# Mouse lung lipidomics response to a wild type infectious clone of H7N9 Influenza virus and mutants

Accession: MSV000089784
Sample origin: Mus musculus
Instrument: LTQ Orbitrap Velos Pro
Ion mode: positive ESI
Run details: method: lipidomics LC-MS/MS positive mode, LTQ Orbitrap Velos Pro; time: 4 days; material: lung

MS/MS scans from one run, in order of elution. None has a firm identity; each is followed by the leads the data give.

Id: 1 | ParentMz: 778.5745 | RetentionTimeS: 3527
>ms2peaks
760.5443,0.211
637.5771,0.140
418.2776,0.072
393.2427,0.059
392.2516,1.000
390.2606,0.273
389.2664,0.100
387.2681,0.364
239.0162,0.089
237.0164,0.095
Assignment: Ion formula C45H81NO7P+; adduct and structure open. This scan alone may not settle the call.
Peak formulas, by exact mass: 393.2427: C26H33O3+; 387.2681: C28H35O+; 237.0164: C7H10O7P+

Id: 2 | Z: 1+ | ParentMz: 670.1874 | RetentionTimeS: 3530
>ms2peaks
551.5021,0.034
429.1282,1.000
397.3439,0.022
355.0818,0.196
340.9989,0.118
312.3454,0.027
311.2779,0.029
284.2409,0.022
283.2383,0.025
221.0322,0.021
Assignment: Reads as siloxane background ion. This scan alone may not settle the call.

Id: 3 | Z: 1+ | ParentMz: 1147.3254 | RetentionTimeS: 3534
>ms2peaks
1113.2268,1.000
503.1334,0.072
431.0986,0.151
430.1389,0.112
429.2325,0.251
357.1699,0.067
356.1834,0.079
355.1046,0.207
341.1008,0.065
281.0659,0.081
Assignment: Ion formula probably C54H60NaO26+. Much of the strong signal is not assigned to this ion.

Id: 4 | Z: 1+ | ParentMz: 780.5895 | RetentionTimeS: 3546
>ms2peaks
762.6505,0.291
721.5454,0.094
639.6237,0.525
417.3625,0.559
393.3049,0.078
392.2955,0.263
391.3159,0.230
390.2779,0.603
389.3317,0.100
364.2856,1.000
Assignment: Ion formula probably C45H83NO7P+.
Peak formulas, by exact mass: 392.2955: C27H38NO+; 364.2856: C22H38NO3+

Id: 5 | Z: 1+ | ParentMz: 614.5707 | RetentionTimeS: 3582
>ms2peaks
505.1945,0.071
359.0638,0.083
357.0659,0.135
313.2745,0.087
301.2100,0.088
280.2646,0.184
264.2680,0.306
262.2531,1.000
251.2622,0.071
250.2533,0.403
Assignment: Ion formula probably C37H76NO5+. This scan alone may not settle the call.
Peak formulas, by exact mass: 313.2745: C19H37O3+; 280.2646: C18H34NO+; 264.2680: C18H34N+; 262.2531: C18H32N+; 250.2533: C17H32N+

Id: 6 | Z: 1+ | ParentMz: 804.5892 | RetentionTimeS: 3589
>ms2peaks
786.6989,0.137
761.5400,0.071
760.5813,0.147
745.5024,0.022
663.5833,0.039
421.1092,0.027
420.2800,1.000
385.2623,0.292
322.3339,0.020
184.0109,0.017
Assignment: Ion formula C47H83NO7P+; adduct and structure open. Class: Glycerophospholipids. This scan alone may not settle the call.
Peak formulas, by exact mass: 385.2623: C24H35NO3+•

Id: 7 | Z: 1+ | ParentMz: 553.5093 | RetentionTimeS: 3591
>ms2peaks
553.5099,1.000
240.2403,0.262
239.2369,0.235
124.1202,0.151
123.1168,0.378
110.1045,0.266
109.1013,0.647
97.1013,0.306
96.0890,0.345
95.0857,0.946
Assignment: Small ions: 123.1168 C9H15+, 109.1013 C8H13+, 97.1013 C7H13+, 95.0857 C7H11+. No formula scored well. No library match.

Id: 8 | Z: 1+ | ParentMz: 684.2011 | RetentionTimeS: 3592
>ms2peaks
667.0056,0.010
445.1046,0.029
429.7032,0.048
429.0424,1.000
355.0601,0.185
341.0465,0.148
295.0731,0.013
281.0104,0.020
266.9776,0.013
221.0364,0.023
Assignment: Reads as siloxane background ion. This scan alone may not settle the call.

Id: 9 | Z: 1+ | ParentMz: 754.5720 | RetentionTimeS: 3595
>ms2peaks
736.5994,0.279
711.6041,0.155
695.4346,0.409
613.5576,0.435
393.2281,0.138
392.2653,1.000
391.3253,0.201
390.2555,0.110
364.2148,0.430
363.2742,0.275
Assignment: Ion formula probably C43H81NO7P+. This scan alone may not settle the call.

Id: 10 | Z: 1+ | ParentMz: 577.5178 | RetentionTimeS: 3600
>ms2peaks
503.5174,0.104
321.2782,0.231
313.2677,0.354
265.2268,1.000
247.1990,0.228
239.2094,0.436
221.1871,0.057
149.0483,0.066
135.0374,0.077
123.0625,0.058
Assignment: Ion formula C37H69O4+; adduct and structure open. This scan alone may not settle the call.

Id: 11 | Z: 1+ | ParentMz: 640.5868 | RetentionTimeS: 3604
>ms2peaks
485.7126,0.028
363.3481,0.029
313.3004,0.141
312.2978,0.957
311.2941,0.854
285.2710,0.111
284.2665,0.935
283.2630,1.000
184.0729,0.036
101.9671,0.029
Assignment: Ion formula probably C39H78NO5+.

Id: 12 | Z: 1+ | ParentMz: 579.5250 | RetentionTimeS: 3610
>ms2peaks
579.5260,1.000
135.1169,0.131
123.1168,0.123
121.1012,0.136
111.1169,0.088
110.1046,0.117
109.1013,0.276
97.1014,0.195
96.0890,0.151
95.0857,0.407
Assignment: Small ions: 135.1169 C10H15+, 123.1168 C9H15+, 121.1012 C9H13+, 111.1169 C8H15+, 109.1013 C8H13+, 97.1014 C7H13+, 95.0857 C7H11+. No formula scored well. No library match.

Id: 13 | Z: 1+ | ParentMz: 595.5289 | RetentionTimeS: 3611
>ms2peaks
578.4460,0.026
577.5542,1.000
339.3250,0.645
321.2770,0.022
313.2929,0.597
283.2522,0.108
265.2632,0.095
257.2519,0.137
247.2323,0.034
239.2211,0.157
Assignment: Ion formula C37H71O5+; adduct and structure open. This scan alone may not settle the call. Much of the strong signal is not assigned to this ion.

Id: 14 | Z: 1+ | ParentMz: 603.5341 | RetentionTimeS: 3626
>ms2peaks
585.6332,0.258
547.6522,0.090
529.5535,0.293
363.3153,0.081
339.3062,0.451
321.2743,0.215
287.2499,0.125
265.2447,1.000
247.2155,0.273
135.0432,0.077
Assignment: Ion formula C39H71O4+; adduct and structure open. This scan alone may not settle the call. Much of the strong signal is not assigned to this ion.

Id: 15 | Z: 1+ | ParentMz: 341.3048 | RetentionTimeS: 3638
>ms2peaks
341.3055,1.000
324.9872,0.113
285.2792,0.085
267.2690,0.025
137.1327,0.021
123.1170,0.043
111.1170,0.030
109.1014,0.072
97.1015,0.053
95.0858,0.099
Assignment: Ion formula C21H41O3+; adduct and structure open. Possibly formed in the source.
Peak formulas, by exact mass: 341.3055: C21H41O3+ precursor; 285.2792: C18H37O2+ loss of C3H4O; 267.2690: C18H35O+ loss of C3H6O2; 137.1327: C10H17+; 123.1170: C9H15+; 111.1170: C8H15+; 109.1014: C8H13+; 97.1015: C7H13+; 95.0858: C7H11+

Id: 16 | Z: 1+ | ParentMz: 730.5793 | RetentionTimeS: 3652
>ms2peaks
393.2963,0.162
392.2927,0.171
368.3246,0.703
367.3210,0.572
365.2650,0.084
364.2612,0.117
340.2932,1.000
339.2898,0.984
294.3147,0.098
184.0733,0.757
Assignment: No formula scored well. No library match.

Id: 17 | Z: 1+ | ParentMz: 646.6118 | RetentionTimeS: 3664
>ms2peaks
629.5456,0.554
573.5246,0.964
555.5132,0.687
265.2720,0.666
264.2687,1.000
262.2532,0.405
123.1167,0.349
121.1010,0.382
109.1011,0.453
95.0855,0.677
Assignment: Tentatively the lipid Cer 42:3;O2 (C42H79NO3, [M+H]+).
Peak formulas, by exact mass: 573.5246: C38H69O3+ loss of C4H11N; 264.2687: C18H34N+; 262.2532: C18H32N+; 123.1167: C9H15+; 121.1010: C9H13+; 109.1011: C8H13+; 95.0855: C7H11+

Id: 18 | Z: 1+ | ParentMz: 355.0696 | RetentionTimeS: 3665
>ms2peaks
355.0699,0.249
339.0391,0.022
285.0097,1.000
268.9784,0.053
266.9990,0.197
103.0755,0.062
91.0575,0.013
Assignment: Reads as siloxane background ion.

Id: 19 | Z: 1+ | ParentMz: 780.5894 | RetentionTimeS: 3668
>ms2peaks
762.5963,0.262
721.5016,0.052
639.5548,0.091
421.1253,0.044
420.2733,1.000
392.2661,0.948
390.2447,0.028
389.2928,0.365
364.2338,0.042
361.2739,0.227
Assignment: Ion formula probably C45H83NO7P+.

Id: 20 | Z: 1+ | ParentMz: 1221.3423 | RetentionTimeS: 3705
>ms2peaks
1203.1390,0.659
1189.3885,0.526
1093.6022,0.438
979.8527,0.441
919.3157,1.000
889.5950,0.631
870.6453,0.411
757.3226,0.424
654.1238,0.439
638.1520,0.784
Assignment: Ion formula probably C62H61O26+. Much of the strong signal is not assigned to this ion.

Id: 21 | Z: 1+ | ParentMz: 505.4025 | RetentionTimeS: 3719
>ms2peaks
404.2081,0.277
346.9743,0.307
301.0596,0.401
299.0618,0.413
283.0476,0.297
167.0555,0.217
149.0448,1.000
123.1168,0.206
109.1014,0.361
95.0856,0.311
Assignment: Small ions: 149.0448 C5H9O5+, 123.1168 C9H15+, 109.1014 C8H13+, 95.0856 C7H11+. No formula scored well. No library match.

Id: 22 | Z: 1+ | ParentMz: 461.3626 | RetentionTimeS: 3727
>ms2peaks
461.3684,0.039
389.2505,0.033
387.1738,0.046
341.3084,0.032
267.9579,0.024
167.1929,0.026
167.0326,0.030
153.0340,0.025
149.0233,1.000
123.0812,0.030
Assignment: Likely formula C29H48O4 ([M+H]+, ion C29H49O4+). Class: Benzene and substituted derivatives. This scan alone may not settle the call.
Peak formulas, by exact mass: 149.0233: C8H5O3+
Ranked candidates for C29H48O4 [M+H]+: 1-O-decyl 2-O-undecyl benzene-1,2-dicarboxylate, CCCCCCCCCCCOC(=O)c1ccccc1C(=O)OCCCCCCCCCC: 0.13; 2-henicosoxycarbonylbenzoic acid, CCCCCCCCCCCCCCCCCCCCCOC(=O)c1ccccc1C(=O)O: 0.08; other: 0.79

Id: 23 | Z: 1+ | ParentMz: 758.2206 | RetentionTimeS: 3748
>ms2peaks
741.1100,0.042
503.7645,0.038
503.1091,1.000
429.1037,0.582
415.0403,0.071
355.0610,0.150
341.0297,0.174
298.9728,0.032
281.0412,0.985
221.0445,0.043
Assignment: Reads as siloxane background ion. This scan alone may not settle the call.

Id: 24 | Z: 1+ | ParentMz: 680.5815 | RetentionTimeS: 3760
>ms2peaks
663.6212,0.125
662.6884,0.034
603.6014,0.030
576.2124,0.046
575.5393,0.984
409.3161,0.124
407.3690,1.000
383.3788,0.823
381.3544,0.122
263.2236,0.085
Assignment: Ion formula C41H78NO6+; adduct and structure open. This scan alone may not settle the call.

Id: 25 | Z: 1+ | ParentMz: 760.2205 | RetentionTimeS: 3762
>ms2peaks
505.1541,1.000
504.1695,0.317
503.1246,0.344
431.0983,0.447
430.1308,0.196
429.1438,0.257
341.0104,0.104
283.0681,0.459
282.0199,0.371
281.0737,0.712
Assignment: Reads as siloxane background ion. This scan alone may not settle the call.

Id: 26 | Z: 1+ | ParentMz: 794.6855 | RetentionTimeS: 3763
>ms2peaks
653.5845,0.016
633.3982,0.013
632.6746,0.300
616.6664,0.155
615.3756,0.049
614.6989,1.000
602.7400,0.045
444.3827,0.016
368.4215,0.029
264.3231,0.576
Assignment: Ion formula C48H92NO7+; adduct and structure open. This scan alone may not settle the call.

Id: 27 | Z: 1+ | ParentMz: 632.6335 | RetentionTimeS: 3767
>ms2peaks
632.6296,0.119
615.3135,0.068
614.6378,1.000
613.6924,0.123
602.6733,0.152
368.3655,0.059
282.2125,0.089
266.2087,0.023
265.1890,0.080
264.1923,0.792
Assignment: Ion formula C42H82NO2+; adduct and structure open. This scan alone may not settle the call. Much of the strong signal is not assigned to this ion.

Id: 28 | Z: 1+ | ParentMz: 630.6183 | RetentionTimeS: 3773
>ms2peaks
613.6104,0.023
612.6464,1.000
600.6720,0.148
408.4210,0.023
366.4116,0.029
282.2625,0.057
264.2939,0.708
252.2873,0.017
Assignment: Ion formula C42H80NO2+; adduct and structure open. This scan alone may not settle the call. Much of the strong signal is not assigned to this ion.

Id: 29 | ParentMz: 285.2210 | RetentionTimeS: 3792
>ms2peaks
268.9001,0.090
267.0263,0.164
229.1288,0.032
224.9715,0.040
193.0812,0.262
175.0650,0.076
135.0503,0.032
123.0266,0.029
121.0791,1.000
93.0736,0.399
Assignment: Ion formula C20H29O+; adduct and structure open. This scan alone may not settle the call. Much of the strong signal is not assigned to this ion.

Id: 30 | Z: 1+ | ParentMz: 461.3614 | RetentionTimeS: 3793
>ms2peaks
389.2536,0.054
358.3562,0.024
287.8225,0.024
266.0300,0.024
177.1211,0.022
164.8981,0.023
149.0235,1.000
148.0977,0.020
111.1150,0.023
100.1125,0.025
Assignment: Likely formula C29H48O4 ([M+H]+, ion C29H49O4+). Class: Benzene and substituted derivatives.
Peak formulas, by exact mass: 149.0235: C8H5O3+
Ranked candidates for C29H48O4 [M+H]+: 1-O-decyl 2-O-undecyl benzene-1,2-dicarboxylate, CCCCCCCCCCCOC(=O)c1ccccc1C(=O)OCCCCCCCCCC: 0.20; 2-henicosoxycarbonylbenzoic acid, CCCCCCCCCCCCCCCCCCCCCOC(=O)c1ccccc1C(=O)O: 0.07; other: 0.73

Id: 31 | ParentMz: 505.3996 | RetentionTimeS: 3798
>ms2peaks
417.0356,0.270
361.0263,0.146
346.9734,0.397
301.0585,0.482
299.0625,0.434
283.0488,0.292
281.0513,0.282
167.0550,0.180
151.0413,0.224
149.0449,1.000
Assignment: No formula scored well. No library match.

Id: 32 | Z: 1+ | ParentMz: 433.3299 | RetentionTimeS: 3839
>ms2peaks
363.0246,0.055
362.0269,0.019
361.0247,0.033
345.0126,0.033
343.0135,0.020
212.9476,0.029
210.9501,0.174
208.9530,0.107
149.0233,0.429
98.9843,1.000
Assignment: Ion formula probably C27H45O4+. Much of the strong signal is not assigned to this ion.

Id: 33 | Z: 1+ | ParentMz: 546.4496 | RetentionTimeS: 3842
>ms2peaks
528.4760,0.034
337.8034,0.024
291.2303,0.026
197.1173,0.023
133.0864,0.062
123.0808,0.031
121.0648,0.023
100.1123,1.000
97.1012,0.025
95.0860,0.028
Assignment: Ion formula probably C34H60NO4+.
Peak formulas, by exact mass: 100.1123: C6H14N+

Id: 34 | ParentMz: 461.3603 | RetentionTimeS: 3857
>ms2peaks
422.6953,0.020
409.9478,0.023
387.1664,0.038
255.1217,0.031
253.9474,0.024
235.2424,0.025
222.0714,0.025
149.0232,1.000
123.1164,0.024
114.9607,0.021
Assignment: Likely formula C29H48O4 ([M+H]+, ion C29H49O4+).
Peak formulas, by exact mass: 149.0232: C8H5O3+
Ranked candidates for C29H48O4 [M+H]+: 1-O-decyl 2-O-undecyl benzene-1,2-dicarboxylate, CCCCCCCCCCCOC(=O)c1ccccc1C(=O)OCCCCCCCCCC: 0.19; 2-henicosoxycarbonylbenzoic acid, CCCCCCCCCCCCCCCCCCCCCOC(=O)c1ccccc1C(=O)O: 0.07; 1-O-decyl 2-O-(9-methyldecyl) benzene-1,2-dicarboxylate, CCCCCCCCCCOC(=O)c1ccccc1C(=O)OCCCCCCCCC(C)C: 0.03; other: 0.71
